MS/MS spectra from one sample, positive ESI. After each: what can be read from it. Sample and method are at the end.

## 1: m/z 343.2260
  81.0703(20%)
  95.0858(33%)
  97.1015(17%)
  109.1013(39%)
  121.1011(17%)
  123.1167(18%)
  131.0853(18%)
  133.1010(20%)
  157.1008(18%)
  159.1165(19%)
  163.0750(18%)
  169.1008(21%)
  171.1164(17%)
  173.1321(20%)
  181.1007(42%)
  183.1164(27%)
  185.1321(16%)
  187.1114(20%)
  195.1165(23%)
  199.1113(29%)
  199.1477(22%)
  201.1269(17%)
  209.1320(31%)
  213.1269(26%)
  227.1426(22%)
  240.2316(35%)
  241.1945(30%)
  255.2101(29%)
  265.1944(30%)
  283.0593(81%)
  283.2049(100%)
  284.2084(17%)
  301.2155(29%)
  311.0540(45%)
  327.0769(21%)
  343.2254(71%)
Low-mass fragments fit 173.1321 C13H17+, 171.1164 C13H15+, 169.1008 C13H13+, 159.1165 C12H15+, 157.1008 C12H13+, 133.1010 C10H13+, 131.0853 C10H11+, 123.1167 C9H15+, 109.1013 C8H13+, 97.1015 C7H13+, 95.0858 C7H11+. Eluted at 3018 s.

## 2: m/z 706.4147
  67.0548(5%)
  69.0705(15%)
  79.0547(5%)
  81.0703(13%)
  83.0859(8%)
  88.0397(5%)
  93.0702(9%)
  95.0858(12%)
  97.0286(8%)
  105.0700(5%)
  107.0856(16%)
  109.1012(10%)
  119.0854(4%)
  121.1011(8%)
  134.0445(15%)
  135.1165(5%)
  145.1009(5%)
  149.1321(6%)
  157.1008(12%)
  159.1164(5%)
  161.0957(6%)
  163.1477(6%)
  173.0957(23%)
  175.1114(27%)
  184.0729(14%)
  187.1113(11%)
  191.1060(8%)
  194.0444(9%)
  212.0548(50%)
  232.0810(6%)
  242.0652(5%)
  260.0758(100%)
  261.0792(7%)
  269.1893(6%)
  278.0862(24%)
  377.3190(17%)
Low-mass fragments fit 163.1477 C12H19+, 159.1164 C12H15+, 157.1008 C12H13+, 149.1321 C11H17+, 145.1009 C11H13+, 135.1165 C10H15+, 109.1012 C8H13+, 107.0856 C8H11+, 97.0286 C5H5O2+, 95.0858 C7H11+, 93.0702 C7H9+. Eluted at 3025 s.

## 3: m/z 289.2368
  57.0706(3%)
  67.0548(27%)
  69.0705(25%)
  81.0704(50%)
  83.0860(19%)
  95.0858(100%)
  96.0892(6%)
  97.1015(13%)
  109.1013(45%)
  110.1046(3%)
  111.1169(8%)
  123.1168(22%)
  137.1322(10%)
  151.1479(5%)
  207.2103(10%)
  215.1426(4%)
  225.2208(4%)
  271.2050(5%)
Low-mass fragments fit 111.1169 C8H15+, 97.1015 C7H13+. Eluted at 3025 s.

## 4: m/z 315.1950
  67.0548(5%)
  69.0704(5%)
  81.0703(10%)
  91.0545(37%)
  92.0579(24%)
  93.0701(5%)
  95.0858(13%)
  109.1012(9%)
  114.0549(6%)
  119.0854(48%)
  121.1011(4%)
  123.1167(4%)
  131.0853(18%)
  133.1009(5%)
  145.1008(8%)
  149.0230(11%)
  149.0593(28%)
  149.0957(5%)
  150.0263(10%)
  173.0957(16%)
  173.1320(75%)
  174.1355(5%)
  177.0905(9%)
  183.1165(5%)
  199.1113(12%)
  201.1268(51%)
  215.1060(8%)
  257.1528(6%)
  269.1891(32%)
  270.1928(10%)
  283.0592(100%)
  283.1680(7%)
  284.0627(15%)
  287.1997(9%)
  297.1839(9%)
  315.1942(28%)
Low-mass fragments fit 173.1320 C13H17+, 149.0957 C10H13O+, 145.1008 C11H13+, 131.0853 C10H11+, 119.0854 C9H11+, 114.0549 C5H8NO2+, 109.1012 C8H13+, 95.0858 C7H11+, 93.0701 C7H9+, 91.0545 C7H7+. Possible markers: 91.0545 (benzyl or tropylium). Eluted at 3022 s.

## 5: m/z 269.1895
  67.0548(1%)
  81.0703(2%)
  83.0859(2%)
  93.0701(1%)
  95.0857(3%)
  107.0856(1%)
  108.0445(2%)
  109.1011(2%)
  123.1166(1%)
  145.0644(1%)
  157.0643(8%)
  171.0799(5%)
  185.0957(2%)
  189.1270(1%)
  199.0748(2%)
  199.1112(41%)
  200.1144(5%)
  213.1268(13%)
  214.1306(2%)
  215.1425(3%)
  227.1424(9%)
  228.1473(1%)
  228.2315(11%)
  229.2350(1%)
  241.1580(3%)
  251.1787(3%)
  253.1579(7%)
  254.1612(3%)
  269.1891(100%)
Low-mass fragments fit 157.0643 C11H9O+, 95.0857 C7H11+. Eluted at 3018 s.

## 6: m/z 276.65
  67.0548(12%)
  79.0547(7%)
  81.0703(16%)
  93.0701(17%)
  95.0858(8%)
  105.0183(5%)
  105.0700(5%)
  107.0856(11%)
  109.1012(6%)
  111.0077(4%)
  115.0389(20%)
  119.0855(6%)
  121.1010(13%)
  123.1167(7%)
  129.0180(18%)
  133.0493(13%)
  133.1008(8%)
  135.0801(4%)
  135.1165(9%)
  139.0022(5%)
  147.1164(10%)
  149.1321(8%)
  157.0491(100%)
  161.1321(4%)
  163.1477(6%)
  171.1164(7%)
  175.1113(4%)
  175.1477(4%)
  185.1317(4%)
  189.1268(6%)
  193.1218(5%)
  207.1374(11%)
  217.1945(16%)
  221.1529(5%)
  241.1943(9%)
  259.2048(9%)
No confident match or formula. Eluted at 3019 s.

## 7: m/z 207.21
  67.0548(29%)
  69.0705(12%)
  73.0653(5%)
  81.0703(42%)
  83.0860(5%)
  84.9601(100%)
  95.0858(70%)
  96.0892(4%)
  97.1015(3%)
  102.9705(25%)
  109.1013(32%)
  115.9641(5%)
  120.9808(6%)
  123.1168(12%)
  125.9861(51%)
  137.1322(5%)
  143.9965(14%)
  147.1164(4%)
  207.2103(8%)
Low-mass fragments fit 137.1322 C10H17+, 123.1168 C9H15+, 109.1013 C8H13+, 95.0858 C7H11+. Eluted at 3022 s.

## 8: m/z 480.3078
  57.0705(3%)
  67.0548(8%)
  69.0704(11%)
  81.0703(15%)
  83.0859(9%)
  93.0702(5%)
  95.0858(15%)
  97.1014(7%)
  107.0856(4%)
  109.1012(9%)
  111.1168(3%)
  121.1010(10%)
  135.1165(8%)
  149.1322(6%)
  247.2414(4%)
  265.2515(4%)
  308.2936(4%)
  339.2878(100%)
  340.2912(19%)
Low-mass fragments fit 149.1322 C11H17+, 135.1165 C10H15+, 109.1012 C8H13+, 97.1014 C7H13+, 95.0858 C7H11+. Eluted at 3025 s.

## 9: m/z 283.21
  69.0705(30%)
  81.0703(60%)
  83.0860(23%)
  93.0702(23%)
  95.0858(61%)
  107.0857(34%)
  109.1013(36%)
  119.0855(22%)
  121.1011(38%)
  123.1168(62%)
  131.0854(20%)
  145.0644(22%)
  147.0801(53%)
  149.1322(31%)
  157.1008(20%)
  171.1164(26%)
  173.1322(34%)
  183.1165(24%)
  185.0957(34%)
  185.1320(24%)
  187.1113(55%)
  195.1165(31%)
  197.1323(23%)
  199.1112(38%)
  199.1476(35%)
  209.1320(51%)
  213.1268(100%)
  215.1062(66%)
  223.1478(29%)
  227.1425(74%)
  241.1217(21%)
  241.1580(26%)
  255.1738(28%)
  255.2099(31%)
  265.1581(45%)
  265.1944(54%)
Low-mass fragments fit 149.1322 C11H17+, 123.1168 C9H15+, 109.1013 C8H13+, 107.0857 C8H11+, 95.0858 C7H11+, 93.0702 C7H9+. Eluted at 3023 s.

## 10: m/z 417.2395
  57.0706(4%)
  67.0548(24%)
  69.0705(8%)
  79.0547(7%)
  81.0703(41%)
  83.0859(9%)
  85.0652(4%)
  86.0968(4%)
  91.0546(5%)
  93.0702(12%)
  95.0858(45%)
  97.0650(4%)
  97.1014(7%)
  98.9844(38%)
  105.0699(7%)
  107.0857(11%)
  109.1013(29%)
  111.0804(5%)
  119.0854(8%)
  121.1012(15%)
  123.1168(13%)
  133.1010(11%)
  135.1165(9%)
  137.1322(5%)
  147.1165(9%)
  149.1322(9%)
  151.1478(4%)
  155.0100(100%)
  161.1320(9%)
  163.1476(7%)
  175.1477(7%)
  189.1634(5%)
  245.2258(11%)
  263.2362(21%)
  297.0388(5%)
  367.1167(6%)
Low-mass fragments fit 163.1476 C12H19+, 161.1320 C12H17+, 149.1322 C11H17+, 147.1165 C11H15+, 135.1165 C10H15+, 133.1010 C10H13+, 123.1168 C9H15+, 119.0854 C9H11+, 109.1013 C8H13+, 107.0857 C8H11+, 105.0699 C8H9+, 97.1014 C7H13+, 95.0858 C7H11+, 93.0702 C7H9+. Eluted at 3022 s.

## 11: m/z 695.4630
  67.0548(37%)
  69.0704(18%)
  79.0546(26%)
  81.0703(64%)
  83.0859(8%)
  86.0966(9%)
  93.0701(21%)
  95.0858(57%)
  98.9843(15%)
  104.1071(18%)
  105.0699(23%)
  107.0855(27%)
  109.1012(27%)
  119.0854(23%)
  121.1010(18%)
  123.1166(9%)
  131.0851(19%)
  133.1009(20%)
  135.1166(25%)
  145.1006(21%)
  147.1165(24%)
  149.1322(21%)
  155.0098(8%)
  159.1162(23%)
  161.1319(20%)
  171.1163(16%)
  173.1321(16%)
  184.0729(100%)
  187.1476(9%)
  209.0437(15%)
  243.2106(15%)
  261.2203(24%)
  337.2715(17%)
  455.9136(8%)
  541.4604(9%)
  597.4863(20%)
Low-mass fragments fit 173.1321 C13H17+, 171.1163 C13H15+, 161.1319 C12H17+, 159.1162 C12H15+, 149.1322 C11H17+, 147.1165 C11H15+, 145.1006 C11H13+, 135.1166 C10H15+, 133.1009 C10H13+, 131.0851 C10H11+, 123.1166 C9H15+, 119.0854 C9H11+, 109.1012 C8H13+, 107.0855 C8H11+, 105.0699 C8H9+, 104.1071 C5H14NO+, 95.0858 C7H11+, 93.0701 C7H9+, 86.0966 C5H12N+, 79.0546 C6H7+. Possible markers: 104.1071 (choline). Eluted at 3021 s.

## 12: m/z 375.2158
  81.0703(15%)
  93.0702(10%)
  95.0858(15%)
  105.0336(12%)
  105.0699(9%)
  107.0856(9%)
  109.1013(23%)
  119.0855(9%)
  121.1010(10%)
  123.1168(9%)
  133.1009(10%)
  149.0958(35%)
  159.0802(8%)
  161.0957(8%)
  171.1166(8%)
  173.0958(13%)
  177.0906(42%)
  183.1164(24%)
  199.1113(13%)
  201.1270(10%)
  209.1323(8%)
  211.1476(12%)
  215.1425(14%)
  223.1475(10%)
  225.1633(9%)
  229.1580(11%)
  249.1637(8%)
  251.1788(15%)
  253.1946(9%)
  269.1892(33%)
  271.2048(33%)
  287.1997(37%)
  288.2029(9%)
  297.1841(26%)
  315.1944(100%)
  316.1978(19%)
Probably not a sample metabolite as such: calcium adduct ion, CaC14H36N2O5Na+. Eluted at 3024 s.

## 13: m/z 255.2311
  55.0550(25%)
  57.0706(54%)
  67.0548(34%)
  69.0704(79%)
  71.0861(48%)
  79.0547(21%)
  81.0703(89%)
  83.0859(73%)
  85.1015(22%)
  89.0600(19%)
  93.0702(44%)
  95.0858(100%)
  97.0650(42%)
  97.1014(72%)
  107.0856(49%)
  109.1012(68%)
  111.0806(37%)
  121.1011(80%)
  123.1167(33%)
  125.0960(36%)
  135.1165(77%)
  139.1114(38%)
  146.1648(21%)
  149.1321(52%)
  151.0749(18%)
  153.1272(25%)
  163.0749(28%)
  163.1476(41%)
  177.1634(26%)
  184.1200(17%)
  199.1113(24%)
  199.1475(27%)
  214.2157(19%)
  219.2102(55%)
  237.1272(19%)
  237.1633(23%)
Low-mass fragments fit 153.1272 C10H17O+, 139.1114 C9H15O+, 125.0960 C8H13O+, 123.1167 C9H15+, 111.0806 C7H11O+, 109.1012 C8H13+, 97.1014 C7H13+, 97.0650 C6H9O+, 95.0858 C7H11+, 89.0600 C4H9O2+, 85.1015 C6H13+. Possible markers: 89.0600 (polyethylene glycol unit). Eluted at 3021 s.

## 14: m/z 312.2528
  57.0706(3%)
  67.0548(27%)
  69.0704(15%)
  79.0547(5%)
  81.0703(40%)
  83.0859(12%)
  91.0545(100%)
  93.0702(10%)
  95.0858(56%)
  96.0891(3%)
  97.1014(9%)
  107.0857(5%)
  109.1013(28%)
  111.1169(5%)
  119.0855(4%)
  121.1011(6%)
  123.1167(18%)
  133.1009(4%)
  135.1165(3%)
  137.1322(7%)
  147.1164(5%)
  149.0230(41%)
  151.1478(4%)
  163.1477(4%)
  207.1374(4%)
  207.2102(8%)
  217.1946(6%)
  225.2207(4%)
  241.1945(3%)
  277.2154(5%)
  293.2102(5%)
Low-mass fragments fit 137.1322 C10H17+, 123.1167 C9H15+, 111.1169 C8H15+, 109.1013 C8H13+, 107.0857 C8H11+, 97.1014 C7H13+, 95.0858 C7H11+, 93.0702 C7H9+, 91.0545 C7H7+. Possible markers: 91.0545 (benzyl or tropylium). Eluted at 3019 s.

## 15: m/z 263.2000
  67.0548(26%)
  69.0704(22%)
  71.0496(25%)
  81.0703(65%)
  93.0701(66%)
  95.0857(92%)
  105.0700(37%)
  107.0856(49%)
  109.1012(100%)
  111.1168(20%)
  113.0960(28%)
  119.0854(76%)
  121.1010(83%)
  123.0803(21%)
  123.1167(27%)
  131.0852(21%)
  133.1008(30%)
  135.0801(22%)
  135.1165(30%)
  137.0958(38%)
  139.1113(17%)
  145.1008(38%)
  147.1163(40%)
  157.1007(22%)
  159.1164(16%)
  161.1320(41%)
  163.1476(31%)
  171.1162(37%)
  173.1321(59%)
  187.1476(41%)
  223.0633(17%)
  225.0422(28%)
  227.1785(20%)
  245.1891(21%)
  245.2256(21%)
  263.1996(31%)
Low-mass fragments fit 173.1321 C13H17+, 163.1476 C12H19+, 161.1320 C12H17+, 159.1164 C12H15+, 147.1163 C11H15+, 145.1008 C11H13+, 139.1113 C9H15O+, 137.0958 C9H13O+, 135.1165 C10H15+, 135.0801 C9H11O+, 133.1008 C10H13+, 131.0852 C10H11+, 123.1167 C9H15+, 123.0803 C8H11O+, 119.0854 C9H11+, 113.0960 C7H13O+, 111.1168 C8H15+, 109.1012 C8H13+, 107.0856 C8H11+, 105.0700 C8H9+, 95.0857 C7H11+, 93.0701 C7H9+. Eluted at 3022 s.

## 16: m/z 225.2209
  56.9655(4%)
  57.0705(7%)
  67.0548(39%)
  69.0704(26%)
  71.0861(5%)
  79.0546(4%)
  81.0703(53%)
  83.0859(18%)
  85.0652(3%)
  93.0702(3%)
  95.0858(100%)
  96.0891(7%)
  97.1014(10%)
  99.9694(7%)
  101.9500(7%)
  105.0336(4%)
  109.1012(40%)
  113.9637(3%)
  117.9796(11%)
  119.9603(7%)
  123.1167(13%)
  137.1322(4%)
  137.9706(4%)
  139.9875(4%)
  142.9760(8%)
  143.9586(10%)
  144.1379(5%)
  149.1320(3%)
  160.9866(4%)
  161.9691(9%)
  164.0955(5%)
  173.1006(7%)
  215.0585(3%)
Low-mass fragments fit 123.1167 C9H15+, 109.1012 C8H13+, 97.1014 C7H13+, 95.0858 C7H11+. Eluted at 3018 s.

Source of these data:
Sample origin: Aspergillus wentii
Instrument: Q Exactive
Project: FAC-MS A terreus
